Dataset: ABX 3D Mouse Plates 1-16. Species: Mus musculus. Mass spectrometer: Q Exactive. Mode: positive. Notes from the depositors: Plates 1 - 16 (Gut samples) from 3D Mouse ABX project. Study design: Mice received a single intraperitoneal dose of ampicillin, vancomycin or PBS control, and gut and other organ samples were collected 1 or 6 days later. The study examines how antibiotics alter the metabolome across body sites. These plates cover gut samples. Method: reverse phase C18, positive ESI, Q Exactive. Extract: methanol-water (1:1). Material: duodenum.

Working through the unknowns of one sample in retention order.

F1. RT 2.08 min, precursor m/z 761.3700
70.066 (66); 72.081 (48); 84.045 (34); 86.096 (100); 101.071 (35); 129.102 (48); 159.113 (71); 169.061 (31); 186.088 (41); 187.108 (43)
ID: By mass alone: 169.061 C7H9N2O3+, 159.113 C7H15N2O2+, 101.071 C4H9N2O+, 86.096 C5H12N+, 84.045 C4H6NO+, 72.081 C4H10N+, 70.066 C4H8N+. Commonly read as 86.096 (leucine or isoleucine immonium), 84.045 (glutamate or glutamine fragment), 70.066 (proline immonium), though other structures fit.

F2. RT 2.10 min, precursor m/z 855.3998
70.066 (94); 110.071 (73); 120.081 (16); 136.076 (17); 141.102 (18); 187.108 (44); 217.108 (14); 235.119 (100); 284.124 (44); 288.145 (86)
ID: By mass alone: 141.102 C7H13N2O+, 136.076 C8H10NO+, 120.081 C8H10N+, 110.071 C5H8N3+, 70.066 C4H8N+. Commonly read as 136.076 (tyrosine immonium), 120.081 (phenylalanine immonium), 110.071 (histidine immonium), though other structures fit.

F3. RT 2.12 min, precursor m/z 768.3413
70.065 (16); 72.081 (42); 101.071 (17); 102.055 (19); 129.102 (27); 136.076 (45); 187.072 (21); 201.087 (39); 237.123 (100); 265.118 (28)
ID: Ion C33H50N7O14+, likely [M+H]+ of C33H49N7O14; structure open. Class: Polypeptides. Estimated probability 0.88.
Peak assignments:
- 265.118 C13H17N2O4+
- 237.123 C12H17N2O3+
- 201.087 C8H13N2O4+
- 187.072 C7H11N2O4+
- 136.076 C8H10NO+
- 102.055 C4H8NO2+
- 101.071 C4H9N2O+
- 72.081 C4H10N+
- 70.065 C4H8N+
Chance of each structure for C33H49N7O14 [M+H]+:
- CC(NC(=O)C(CCC(=O)O)NC(=O)C(NC(=O)CNC(=O)C(CCC(=O)O)NC(=O)C(Cc1ccc(O)cc1)NC(=O)C(N)C(C)O)C(C)C)C(=O)O (in silico): 0.17
- not listed: 0.83

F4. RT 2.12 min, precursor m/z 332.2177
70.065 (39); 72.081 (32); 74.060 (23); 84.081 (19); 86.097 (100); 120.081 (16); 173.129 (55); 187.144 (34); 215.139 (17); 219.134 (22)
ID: Ion C15H30N3O5+, likely [M+H]+ of C15H29N3O5; structure open. Estimated probability 0.96.
Peak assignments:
- 219.134 C9H19N2O4+ (C6H11NO lost)
- 215.139 C10H19N2O3+ (C5H11NO2 lost)
- 187.144 C9H19N2O2+ (C6H11NO3 lost)
- 173.129 C8H17N2O2+ (C7H13NO3 lost)
- 120.081 C8H10N+
- 86.097 C5H12N+
- 84.081 C5H10N+
- 74.060 C3H8NO+
- 72.081 C4H10N+
- 70.065 C4H8N+
Chance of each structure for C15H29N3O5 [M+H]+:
- Thr-Val-Leu, CC(C)CC(NC(=O)C(NC(=O)C(N)C(C)O)C(C)C)C(=O)O: 0.20
- Thr-Val-Ile, CCC(C)C(NC(=O)C(NC(=O)C(N)C(C)O)C(C)C)C(=O)O: 0.14
- not listed: 0.66

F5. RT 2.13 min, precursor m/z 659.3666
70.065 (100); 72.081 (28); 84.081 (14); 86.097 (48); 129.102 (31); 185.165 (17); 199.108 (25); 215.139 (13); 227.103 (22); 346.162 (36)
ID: By mass alone: 86.097 C5H12N+, 84.081 C5H10N+, 72.081 C4H10N+, 70.065 C4H8N+. Commonly read as 86.097 (leucine or isoleucine immonium), 70.065 (proline immonium), though other structures fit. Ranked ion formulas (unconfirmed): C32H56N2O10P+ 0.31; C37H52N2NaO7+ 0.09.

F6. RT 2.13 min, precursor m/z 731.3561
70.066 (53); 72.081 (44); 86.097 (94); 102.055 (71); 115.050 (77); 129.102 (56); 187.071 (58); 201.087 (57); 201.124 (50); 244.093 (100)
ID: Ion C30H51N8O13+, likely [M+H]+ of C30H50N8O13; structure open. Class: Polypeptides. Estimated probability 0.84.
Peak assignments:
- 244.093 C9H14N3O5+
- 201.124 C9H17N2O3+
- 201.087 C8H13N2O4+
- 187.071 C7H11N2O4+
- 115.050 C4H7N2O2+
- 102.055 C4H8NO2+
- 86.097 C5H12N+
- 72.081 C4H10N+
- 70.066 C4H8N+

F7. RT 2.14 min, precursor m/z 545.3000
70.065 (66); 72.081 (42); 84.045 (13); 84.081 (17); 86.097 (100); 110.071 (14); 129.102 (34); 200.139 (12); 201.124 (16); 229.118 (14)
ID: By mass alone: 110.071 C5H8N3+, 86.097 C5H12N+, 84.081 C5H10N+, 84.045 C4H6NO+, 72.081 C4H10N+, 70.065 C4H8N+. Commonly read as 86.097 (leucine or isoleucine immonium), 84.081 (lysine or pipecolate immonium), 70.065 (proline immonium), though other structures fit. Ranked ion formulas (unconfirmed): C25H45N4O7S+ 0.30.

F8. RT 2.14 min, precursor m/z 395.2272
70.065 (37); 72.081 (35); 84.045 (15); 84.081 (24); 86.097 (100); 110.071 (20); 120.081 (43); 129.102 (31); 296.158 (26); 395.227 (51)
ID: Tentative composition C17H32N4NaO5+. Another ion of the same compound would help confirm this. Estimated probability 0.56.
Peak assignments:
- 395.227 C17H32N4NaO5+ precursor
- 296.158 C12H23N3NaO4+ (C5H9NO lost)
- 120.081 C8H10N+
- 110.071 C5H8N3+
- 86.097 C5H12N+
- 84.081 C5H10N+
- 84.045 C4H6NO+
- 72.081 C4H10N+
- 70.065 C4H8N+

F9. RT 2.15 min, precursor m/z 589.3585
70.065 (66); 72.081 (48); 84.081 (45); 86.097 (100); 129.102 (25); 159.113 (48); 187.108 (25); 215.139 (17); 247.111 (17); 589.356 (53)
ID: By mass alone: 159.113 C7H15N2O2+, 86.097 C5H12N+, 84.081 C5H10N+, 72.081 C4H10N+, 70.065 C4H8N+. Commonly read as 86.097 (leucine or isoleucine immonium), 84.081 (lysine or pipecolate immonium), 70.065 (proline immonium), though other structures fit. Ranked ion formulas (unconfirmed): C31H49N4O7+ 0.28.

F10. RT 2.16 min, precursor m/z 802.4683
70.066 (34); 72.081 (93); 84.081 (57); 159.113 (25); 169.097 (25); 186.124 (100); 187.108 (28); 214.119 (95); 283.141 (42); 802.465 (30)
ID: By mass alone: 169.097 C8H13N2O2+, 159.113 C7H15N2O2+, 84.081 C5H10N+, 72.081 C4H10N+, 70.066 C4H8N+. Commonly read as 84.081 (lysine or pipecolate immonium), 70.066 (proline immonium), though other structures fit.

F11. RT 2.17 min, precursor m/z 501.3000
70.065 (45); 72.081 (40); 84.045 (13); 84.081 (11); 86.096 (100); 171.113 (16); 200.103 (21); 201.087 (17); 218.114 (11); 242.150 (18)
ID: By mass alone: 171.113 C8H15N2O2+, 86.096 C5H12N+, 84.081 C5H10N+, 84.045 C4H6NO+, 72.081 C4H10N+, 70.065 C4H8N+. Commonly read as 86.096 (leucine or isoleucine immonium), 70.065 (proline immonium), though other structures fit.

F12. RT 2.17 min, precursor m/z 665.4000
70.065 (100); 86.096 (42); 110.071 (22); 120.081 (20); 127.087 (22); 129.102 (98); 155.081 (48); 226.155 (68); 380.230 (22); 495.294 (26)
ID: Tentative composition C31H53N8O8+. Estimated probability 0.65.
Peak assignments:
- 380.230 C18H30N5O4+
- 226.155 C11H20N3O2+
- 155.081 C7H11N2O2+
- 127.087 C6H11N2O+
- 120.081 C8H10N+
- 110.071 C5H8N3+
- 86.096 C5H12N+
- 70.065 C4H8N+

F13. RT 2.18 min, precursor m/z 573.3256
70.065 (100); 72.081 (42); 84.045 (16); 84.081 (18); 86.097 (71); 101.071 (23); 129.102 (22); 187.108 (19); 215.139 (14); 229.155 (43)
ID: Tentative composition C25H45N6O9+. A better scan would help confirm this. Estimated probability 0.73.
Peak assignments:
- 229.155 C11H21N2O3+
- 215.139 C10H19N2O3+
- 187.108 C8H15N2O3+
- 101.071 C4H9N2O+
- 86.097 C5H12N+
- 84.081 C5H10N+
- 84.045 C4H6NO+
- 72.081 C4H10N+
- 70.065 C4H8N+

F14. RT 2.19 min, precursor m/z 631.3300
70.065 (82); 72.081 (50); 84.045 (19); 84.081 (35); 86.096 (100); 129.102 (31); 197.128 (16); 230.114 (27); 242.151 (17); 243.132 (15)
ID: Tentative composition C27H47N6O11+. A better scan would help confirm this. Estimated probability 0.86.
Peak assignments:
- 243.132 C9H17N5O3+•
- 242.151 C11H20N3O3+
- 230.114 C9H16N3O4+
- 197.128 C10H17N2O2+
- 86.096 C5H12N+
- 84.081 C5H10N+
- 84.045 C4H6NO+
- 72.081 C4H10N+
- 70.065 C4H8N+

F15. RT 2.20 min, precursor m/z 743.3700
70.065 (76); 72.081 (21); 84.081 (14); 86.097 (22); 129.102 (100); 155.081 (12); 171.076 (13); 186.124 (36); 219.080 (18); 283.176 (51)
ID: By mass alone: 171.076 C7H11N2O3+, 155.081 C7H11N2O2+, 86.097 C5H12N+, 84.081 C5H10N+, 72.081 C4H10N+, 70.065 C4H8N+. Commonly read as 86.097 (leucine or isoleucine immonium), 70.065 (proline immonium), though other structures fit.
